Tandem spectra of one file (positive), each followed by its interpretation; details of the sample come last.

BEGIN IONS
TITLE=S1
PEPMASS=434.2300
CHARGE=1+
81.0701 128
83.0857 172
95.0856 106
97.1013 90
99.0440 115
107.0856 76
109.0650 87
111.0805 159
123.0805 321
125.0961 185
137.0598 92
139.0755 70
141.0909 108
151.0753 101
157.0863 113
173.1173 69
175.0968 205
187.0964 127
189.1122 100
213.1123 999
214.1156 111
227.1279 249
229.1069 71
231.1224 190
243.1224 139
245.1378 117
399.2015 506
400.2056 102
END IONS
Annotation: Small ions: 107.0856 C8H11+, 97.1013 C7H13+, 95.0856 C7H11+, 83.0857 C6H11+, 81.0701 C6H9+. Retention 2.8 min.

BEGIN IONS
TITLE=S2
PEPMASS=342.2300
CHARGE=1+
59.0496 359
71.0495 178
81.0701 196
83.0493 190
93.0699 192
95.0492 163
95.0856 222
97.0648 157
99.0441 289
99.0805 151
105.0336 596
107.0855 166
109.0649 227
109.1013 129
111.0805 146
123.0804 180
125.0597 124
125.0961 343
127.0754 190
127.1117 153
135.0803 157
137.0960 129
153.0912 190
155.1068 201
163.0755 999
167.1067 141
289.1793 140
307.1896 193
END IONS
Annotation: Small ions: 109.1013 C8H13+, 107.0855 C8H11+, 95.0856 C7H11+, 93.0699 C7H9+, 81.0701 C6H9+, 59.0496 C3H7O+. Retention 2.8 min.

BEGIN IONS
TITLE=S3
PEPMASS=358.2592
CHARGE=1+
55.0548 67 C4H7+
71.0495 58 C4H7O+
81.0701 69 C6H9+
83.0857 59 C6H11+
93.0699 71 C7H9+
95.0856 96 C7H11+
97.1013 116 C7H13+
99.0440 80 C5H7O2+
107.0856 97 C8H11+
109.0649 57 C7H9O+
123.0803 73 C8H11O+
125.0597 108 C7H9O2+
125.0961 160 C8H13O+
127.1117 127 C8H15O+
153.0910 69 C9H13O2+
155.1067 108 C9H15O2+
163.1118 61 C11H15O+
181.1219 69 C11H17O2+
183.1016 72 C10H15O3+
191.1065 66 C12H15O2+
197.1171 75 C11H17O3+
209.1172 999
210.1207 131
277.1793 143 C17H25O3+ (loss of C2H11NO2)
295.1898 766 C17H27O4+ (loss of C2H9NO)
296.1935 162
323.1847 57
358.2604 124 C19H36NO5+ precursor
END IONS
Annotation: Likely formula C19H32O5 ([M+NH4]+, ion C19H36NO5+). This scan alone may not settle the call. Estimated probability 0.76. Retention 2.8 min.

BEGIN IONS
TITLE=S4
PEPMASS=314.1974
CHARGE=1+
59.0496 57 C3H7O+
69.0338 46 C4H5O+
71.0494 52 C4H7O+
81.0700 47 C6H9+
93.0699 51 C7H9+
95.0856 70 C7H11+
97.0284 36
97.1012 52 C7H13+
99.0441 47 C5H7O2+
105.0335 135 C7H5O+
107.0855 132 C8H11+
109.0648 35
121.1011 57 C9H13+
123.0805 41 C8H11O+
125.0597 98 C7H9O2+
125.0961 288 C8H13O+
127.1116 61 C8H15O+
143.1067 58 C8H15O2+
145.1011 36
149.0598 999 C9H9O2+
155.1068 43 C9H15O2+
163.1118 62 C11H15O+
181.1222 47 C11H17O2+
191.1066 61
209.1173 464 C12H17O3+
210.1206 86
277.1797 49
295.1896 75
END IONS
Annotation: Ion formula probably C16H28NO5+. This ion alone may not settle the call. Estimated probability 0.77. Retention 2.8 min.

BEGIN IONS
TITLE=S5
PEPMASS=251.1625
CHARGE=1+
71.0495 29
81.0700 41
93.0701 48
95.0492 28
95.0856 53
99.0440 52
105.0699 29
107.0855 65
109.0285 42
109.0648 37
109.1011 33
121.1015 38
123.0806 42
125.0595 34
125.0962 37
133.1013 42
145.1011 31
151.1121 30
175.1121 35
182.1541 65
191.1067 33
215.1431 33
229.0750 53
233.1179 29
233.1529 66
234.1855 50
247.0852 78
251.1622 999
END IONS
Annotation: Mass differences fit H2O to 233.1529. Small ions: 145.1011 C11H13+, 133.1013 C10H13+, 121.1015 C9H13+, 109.1011 C8H13+, 107.0855 C8H11+, 105.0699 C8H9+, 95.0856 C7H11+, 93.0701 C7H9+, 81.0700 C6H9+. Retention 2.8 min.

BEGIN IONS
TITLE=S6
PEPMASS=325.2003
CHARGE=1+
71.0496 131 C4H7O+
81.0701 163 C6H9+
83.0493 230 C5H7O+
93.0699 155 C7H9+
95.0491 128 C6H7O+
95.0856 208 C7H11+
97.0650 144 C6H9O+
99.0441 365 C5H7O2+
99.0806 147 C6H11O+
107.0857 192 C8H11+
109.0649 221 C7H9O+
109.1013 149 C8H13+
119.0856 146 C9H11+
121.0648 185 C8H9O+
123.0805 196 C8H11O+
125.0963 146 C8H13O+
127.0754 180 C7H11O2+
135.0804 148 C9H11O+
137.0962 178 C9H13O+
149.0962 182 C10H13O+
151.0755 123 C9H11O2+
155.1069 123 C9H15O2+
156.0115 230
165.0910 200 C10H13O2+
183.1015 126 C10H15O3+
289.1795 213 C18H25O3+ (loss of 2 H2O)
307.1899 239 C18H27O4+ (loss of H2O)
325.1988 999 C18H29O5+ precursor
END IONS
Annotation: Composition C18H29O5+; not identified further. This scan alone may not settle the call. Estimated probability 0.91. Retention 2.8 min.

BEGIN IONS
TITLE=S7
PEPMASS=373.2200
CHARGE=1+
55.0548 388 C4H7+
67.0546 115 C5H7+
69.0703 213 C5H9+
79.0545 137 C6H7+
81.0701 144 C6H9+
83.0493 155 C5H7O+
83.0857 999 C6H11+
93.0699 207 C7H9+
97.1013 513 C7H13+
99.0441 245 C5H7O2+
107.0856 220 C8H11+
111.0805 422 C7H11O+
123.0805 118 C8H11O+
125.0962 739 C8H13O+
127.1117 104 C8H15O+
129.0910 211 C7H13O2+
143.1067 150 C8H15O2+
149.0599 221 C9H9O2+
153.0911 148 C9H13O2+
155.1067 108 C9H15O2+
157.0861 136 C8H13O3+
169.1224 111 C10H17O2+
175.0968 302 C8H15O4+
189.1122 295 C9H17O4+
245.1383 264 C12H21O5+
293.2105 135 C18H29O3+ (loss of CH4O4)
311.2201 138 C18H31O4+ (loss of CH2O3)
373.2246 265 C19H33O7+ precursor
END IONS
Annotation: Likely formula C19H32O7 ([M+H]+, ion C19H33O7+). Estimated probability 0.71. Retention 2.8 min.

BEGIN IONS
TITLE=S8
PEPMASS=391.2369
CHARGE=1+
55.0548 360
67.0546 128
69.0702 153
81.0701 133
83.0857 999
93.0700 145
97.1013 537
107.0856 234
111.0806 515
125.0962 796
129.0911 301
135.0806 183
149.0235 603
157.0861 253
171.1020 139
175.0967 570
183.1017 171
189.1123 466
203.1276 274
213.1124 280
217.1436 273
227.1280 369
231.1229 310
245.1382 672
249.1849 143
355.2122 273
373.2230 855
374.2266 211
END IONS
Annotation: Small ions: 107.0856 C8H11+, 97.1013 C7H13+, 93.0700 C7H9+, 83.0857 C6H11+, 81.0701 C6H9+, 69.0702 C5H9+, 67.0546 C5H7+, 55.0548 C4H7+. Retention 2.8 min.

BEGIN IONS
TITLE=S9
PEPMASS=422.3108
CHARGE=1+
59.0496 106 C3H7O+
67.0546 258 C5H7+
81.0701 232 C6H9+
93.0699 234 C7H9+
95.0856 209 C7H11+
97.0649 106 C6H9O+
97.1014 111 C7H13+
99.0441 106 C5H7O2+
99.0804 122 C6H11O+
107.0856 162 C8H11+
109.1013 370 C8H13+
111.0804 119 C7H11O+
121.1013 119 C9H13+
123.0417 670
123.0807 105 C8H11O+
125.0963 227 C8H13O+
133.1014 110 C10H13+
149.1326 219 C11H17+
155.1068 141 C9H15O2+
159.1171 176 C12H15+
173.1176 348 C9H17O3+
177.1274 182 C12H17O+
227.1279 226 C12H19O4+
229.1437 999 C12H21O4+
230.1472 113
269.1746 739
277.2157 199 C18H29O2+
351.2539 186 C21H35O4+ (loss of H9NO3)
END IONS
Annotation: Ion formula probably C21H44NO7+. This ion alone may not settle the call. Estimated probability 0.80. Retention 2.8 min.

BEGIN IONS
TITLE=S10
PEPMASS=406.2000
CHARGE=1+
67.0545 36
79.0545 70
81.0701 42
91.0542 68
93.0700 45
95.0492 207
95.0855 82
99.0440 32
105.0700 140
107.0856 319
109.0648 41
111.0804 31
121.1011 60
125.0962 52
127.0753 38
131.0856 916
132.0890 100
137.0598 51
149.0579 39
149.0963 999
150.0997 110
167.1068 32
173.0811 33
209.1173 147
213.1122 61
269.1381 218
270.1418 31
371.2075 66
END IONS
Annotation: Small ions: 131.0856 C10H11+, 121.1011 C9H13+, 107.0856 C8H11+, 105.0700 C8H9+, 95.0855 C7H11+, 91.0542 C7H7+, 79.0545 C6H7+. Tentative formulas, best first: C17H32N3O6S+ 0.09. Retention 2.8 min.

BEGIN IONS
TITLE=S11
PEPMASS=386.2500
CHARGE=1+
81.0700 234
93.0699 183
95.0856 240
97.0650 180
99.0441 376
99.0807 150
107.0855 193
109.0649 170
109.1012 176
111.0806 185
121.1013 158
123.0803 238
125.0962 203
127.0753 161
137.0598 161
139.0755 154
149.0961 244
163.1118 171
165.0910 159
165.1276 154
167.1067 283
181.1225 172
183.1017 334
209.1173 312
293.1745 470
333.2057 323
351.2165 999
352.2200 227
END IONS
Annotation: Small ions: 121.1013 C9H13+, 109.1012 C8H13+, 107.0855 C8H11+, 95.0856 C7H11+, 93.0699 C7H9+, 81.0700 C6H9+. Retention 2.8 min.

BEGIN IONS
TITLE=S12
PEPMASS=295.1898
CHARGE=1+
69.0338 83 C4H5O+
71.0495 132 C4H7O+
81.0701 67 C6H9+
93.0700 86 C7H9+
95.0856 170 C7H11+
97.0649 74 C6H9O+
99.0443 59 C5H7O2+
99.0806 66 C6H11O+
107.0855 97 C8H11+
109.0649 68 C7H9O+
109.1014 67 C8H13+
119.0856 67 C9H11+
121.1013 159 C9H13+
123.0804 100 C8H11O+
125.0598 276 C7H9O2+
127.1118 209 C8H15O+
135.1169 74 C10H15+
149.1325 60 C11H17+
155.1067 115 C9H15O2+
163.1119 156 C11H15O+
181.1223 98 C11H17O2+
191.1067 142 C12H15O2+
197.1175 62 C11H17O3+ (loss of C6H10O)
209.1174 999 C12H17O3+ (loss of C5H10O)
210.1209 149
259.1694 66 C17H23O2+ (loss of 2 H2O)
277.1796 117 C17H25O3+ (loss of H2O)
295.1886 213 C17H27O4+ precursor
END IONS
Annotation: Likely formula C17H26O4 ([M+H]+, ion C17H27O4+). Estimated probability 0.88. Retention 2.8 min.

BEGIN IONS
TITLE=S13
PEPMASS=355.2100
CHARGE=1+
59.0497 183 C3H7O+
83.0495 193 C5H7O+
93.0701 198 C7H9+
95.0856 234 C7H11+
97.0650 180 C6H9O+
99.0441 375 C5H7O2+
107.0856 252 C8H11+
109.0649 264 C7H9O+
111.0805 187 C7H11O+
123.0804 223 C8H11O+
125.0599 229 C7H9O2+
125.0961 307 C8H13O+
127.0755 193 C7H11O2+
127.1116 189 C8H15O+
135.0806 183 C9H11O+
149.0601 201 C9H9O2+
149.0961 204 C10H13O+
155.1068 214 C9H15O2+
165.0912 283 C10H13O2+
183.1019 278 C10H15O3+
243.0881 177 C11H15O6+
244.0957 266 C11H16O6+•
259.1189 999 C12H19O6+ (loss of C7H12)
293.1750 284 C17H25O4+ (loss of C2H6O2)
305.0699 949
306.0733 185
321.1699 211 C18H25O5+ (loss of CH6O)
355.2087 413 C19H31O6+ precursor
END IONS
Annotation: Likely formula C19H30O6 ([M+H]+, ion C19H31O6+). This scan alone may not settle the call. Estimated probability 0.73. Retention 2.8 min.

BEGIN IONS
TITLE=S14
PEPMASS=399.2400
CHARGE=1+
59.0496 60 C3H7O+
71.0495 78 C4H7O+
81.0701 39 C6H9+
89.0598 97 C4H9O2+
93.0700 45 C7H9+
95.0492 38 C6H7O+
95.0857 43 C7H11+
97.0648 51 C6H9O+
99.0442 287 C5H7O2+
105.0337 65 C7H5O+
107.0856 58 C8H11+
109.0649 60 C7H9O+
109.1016 36 C8H13+
121.1012 41 C9H13+
123.0804 61 C8H11O+
125.0599 58 C7H9O2+
125.0961 66 C8H13O+
137.0962 39 C9H13O+
149.0599 456 C9H9O2+
149.0966 36 C10H13O+
153.0912 40 C9H13O2+
165.0912 88 C10H13O2+
183.1015 120 C10H15O3+
209.1170 46 C12H17O3+
267.1589 40 C15H23O4+
347.1859 75 C20H27O5+ (loss of CH8O2)
365.1964 77 C20H29O6+ (loss of CH6O)
399.2361 999 C21H35O7+ precursor
END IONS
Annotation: Ion formula probably C21H35O7+. Estimated probability 0.57. Retention 2.8 min.
Possible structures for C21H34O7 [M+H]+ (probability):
  CCCCOCCOCCOCCOCCOCCOC(=O)c1ccccc1 0.46
  not listed 0.54

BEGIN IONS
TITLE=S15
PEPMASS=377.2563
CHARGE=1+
55.0548 277 C4H7+
59.0497 64 C3H7O+
67.0546 110 C5H7+
69.0339 72 C4H5O+
69.0704 87 C5H9+
79.0545 204 C6H7+
81.0701 199 C6H9+
83.0494 74 C5H7O+
83.0858 223 C6H11+
85.0650 63 C5H9O+
93.0699 75 C7H9+
95.0856 125 C7H11+
97.1013 711 C7H13+
99.0441 72 C5H7O2+
107.0857 331 C8H11+
109.0649 72 C7H9O+
123.0806 83 C8H11O+
125.0962 999 C8H13O+
126.0996 92
127.1117 69 C8H15O+
143.1068 309 C8H15O2+
153.0913 107 C9H13O2+
155.1068 86 C9H15O2+
199.1327 113 C11H19O3+
217.1438 777 C11H21O4+
218.1472 99
359.2437 695 C19H35O6+ (loss of H2O)
360.2480 169
END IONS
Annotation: Ion formula probably C19H37O7+. Retention 2.8 min.

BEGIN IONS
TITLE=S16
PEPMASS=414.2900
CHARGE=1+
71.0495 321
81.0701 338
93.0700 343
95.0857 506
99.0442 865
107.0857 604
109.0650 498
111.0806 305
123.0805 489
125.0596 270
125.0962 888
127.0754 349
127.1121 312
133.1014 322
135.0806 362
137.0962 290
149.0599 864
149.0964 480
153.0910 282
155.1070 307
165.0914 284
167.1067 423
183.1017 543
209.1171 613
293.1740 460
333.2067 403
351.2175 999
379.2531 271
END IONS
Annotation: Mass differences fit H2O + NH3 to 379.2531. Small ions: 133.1014 C10H13+, 107.0857 C8H11+, 95.0857 C7H11+, 93.0700 C7H9+, 81.0701 C6H9+, 71.0495 C4H7O+. Retention 2.9 min.

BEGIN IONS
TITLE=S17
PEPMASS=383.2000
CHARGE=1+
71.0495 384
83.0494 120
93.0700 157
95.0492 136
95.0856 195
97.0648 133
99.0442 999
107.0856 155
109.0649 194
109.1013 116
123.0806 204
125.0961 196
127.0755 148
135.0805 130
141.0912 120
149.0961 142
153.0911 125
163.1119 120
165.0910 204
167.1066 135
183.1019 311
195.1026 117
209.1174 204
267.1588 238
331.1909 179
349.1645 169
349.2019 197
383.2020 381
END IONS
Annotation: Small ions: 109.1013 C8H13+, 107.0856 C8H11+, 95.0856 C7H11+, 93.0700 C7H9+, 71.0495 C4H7O+. Tentative formulas, best first: C19H31N2O4S+ 0.14. Retention 2.9 min.

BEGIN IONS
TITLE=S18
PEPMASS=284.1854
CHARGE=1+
71.0495 264 C4H7O+
81.0701 247 C6H9+
85.0650 200 C5H9O+
93.0700 228 C7H9+
95.0492 169 C6H7O+
95.0857 299 C7H11+
97.0649 213 C6H9O+
99.0442 999 C5H7O2+
101.0599 148 C5H9O2+
105.0336 287 C7H5O+
105.0699 152 C8H9+
107.0856 231 C8H11+
109.0650 217 C7H9O+
109.1014 162 C8H13+
111.0806 226 C7H11O+
119.0855 156 C9H11+
121.1013 246 C9H13+
123.0805 252 C8H11O+
125.0962 161 C8H13O+
127.1119 233 C8H15O+
139.1119 205 C9H15O+
155.1069 270 C9H15O2+
163.0755 973
163.1120 194 C11H15O+
167.1071 149 C10H15O2+
181.1223 144 C11H17O2+
249.1489 240 C15H21O3+ (loss of H2O + NH3)
267.1588 150 C15H23O4+ (loss of NH3)
END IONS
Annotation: Likely formula C15H22O4 ([M+NH4]+, ion C15H26NO4+). Estimated probability 0.89. Retention 2.9 min.

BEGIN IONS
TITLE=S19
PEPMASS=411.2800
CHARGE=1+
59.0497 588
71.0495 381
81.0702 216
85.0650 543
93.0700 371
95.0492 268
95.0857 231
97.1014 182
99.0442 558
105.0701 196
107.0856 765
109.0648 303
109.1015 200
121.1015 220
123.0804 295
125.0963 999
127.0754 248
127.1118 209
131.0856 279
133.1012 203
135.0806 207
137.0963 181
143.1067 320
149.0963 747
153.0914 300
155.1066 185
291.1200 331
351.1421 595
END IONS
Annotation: Small ions: 133.1012 C10H13+, 131.0856 C10H11+, 121.1015 C9H13+, 109.1015 C8H13+, 107.0856 C8H11+, 105.0701 C8H9+, 97.1014 C7H13+, 95.0857 C7H11+, 93.0700 C7H9+, 81.0702 C6H9+, 71.0495 C4H7O+, 59.0497 C3H7O+. Retention 2.9 min.

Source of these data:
Organism or sample type: Homo sapiens
Acquired on: Q Exactive
Material: arm skin swab
Method: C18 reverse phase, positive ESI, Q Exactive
Extract: ethanol-water (9:1)
Time: day 5
